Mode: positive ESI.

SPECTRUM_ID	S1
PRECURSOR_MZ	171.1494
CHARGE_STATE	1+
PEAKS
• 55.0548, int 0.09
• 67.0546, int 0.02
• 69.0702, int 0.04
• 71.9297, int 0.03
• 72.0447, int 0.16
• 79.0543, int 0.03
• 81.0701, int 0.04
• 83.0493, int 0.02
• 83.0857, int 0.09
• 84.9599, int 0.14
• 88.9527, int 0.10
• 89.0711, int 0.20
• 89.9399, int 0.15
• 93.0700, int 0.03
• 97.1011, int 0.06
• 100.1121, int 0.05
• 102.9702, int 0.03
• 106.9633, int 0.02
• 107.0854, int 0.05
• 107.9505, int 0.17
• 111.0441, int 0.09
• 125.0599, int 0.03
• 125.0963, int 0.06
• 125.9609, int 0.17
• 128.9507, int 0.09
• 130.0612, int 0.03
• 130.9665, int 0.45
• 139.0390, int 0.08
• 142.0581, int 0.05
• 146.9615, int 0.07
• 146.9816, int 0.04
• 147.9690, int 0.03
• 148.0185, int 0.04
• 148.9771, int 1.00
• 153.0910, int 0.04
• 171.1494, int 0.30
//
Best ion formula, uncertain: C9H19N2O+. Some main peaks are unassigned, so the spectrum may be mixed. Retention 8.5 min.

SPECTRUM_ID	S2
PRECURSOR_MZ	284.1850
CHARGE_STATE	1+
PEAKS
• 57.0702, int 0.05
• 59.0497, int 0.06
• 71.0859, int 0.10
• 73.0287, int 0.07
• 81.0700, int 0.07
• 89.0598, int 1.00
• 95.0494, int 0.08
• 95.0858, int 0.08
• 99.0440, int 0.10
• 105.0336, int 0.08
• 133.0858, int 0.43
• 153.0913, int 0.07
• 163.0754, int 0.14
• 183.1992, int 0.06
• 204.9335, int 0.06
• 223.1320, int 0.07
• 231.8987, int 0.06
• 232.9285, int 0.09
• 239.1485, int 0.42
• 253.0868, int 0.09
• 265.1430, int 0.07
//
The ion is C15H26NO4+. A better scan would help confirm this. (p = 0.91). Retention 8.5 min.
Peak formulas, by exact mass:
  m/z 223.1320 C13H19O3+ (C2H7NO lost)
  m/z 153.0913 C9H13O2+ (C6H13NO2 lost)
  m/z 105.0336 C7H5O+ (C8H21NO3 lost)
  m/z 99.0440 C5H7O2+ (C10H19NO2 lost)
  m/z 95.0858 C7H11+ (C8H15NO4 lost)
  m/z 95.0494 C6H7O+ (C9H19NO3 lost)
  m/z 81.0700 C6H9+
  m/z 73.0287 C3H5O2+
  m/z 71.0859 C5H11+
  m/z 59.0497 C3H7O+
  m/z 57.0702 C4H9+

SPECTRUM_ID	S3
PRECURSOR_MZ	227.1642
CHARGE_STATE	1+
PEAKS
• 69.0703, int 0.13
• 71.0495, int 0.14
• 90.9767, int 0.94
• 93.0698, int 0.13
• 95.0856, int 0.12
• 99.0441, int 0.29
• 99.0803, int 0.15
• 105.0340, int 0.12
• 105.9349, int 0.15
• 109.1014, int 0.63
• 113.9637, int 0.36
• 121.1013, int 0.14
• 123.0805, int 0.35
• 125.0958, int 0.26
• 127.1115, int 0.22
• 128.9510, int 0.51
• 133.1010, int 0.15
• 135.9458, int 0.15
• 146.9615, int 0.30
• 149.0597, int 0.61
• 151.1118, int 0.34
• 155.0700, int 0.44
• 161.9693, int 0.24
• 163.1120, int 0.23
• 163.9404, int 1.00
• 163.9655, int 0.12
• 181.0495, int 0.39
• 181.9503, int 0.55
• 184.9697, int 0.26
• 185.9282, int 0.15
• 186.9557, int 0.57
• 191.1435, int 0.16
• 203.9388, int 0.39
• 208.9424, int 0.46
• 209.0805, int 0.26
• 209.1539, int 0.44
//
C13H23O3+; most likely C13H22O3 as [M+H]+. No structure assigned. Some main peaks are unassigned, so the spectrum may be mixed. Retention 8.5 min.

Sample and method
Sample origin: Homo sapiens
MS platform: Q Exactive
Time: day 6
Extract: ethanol-water (9:1)
Method: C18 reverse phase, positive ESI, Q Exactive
Material: arm skin swab
Repository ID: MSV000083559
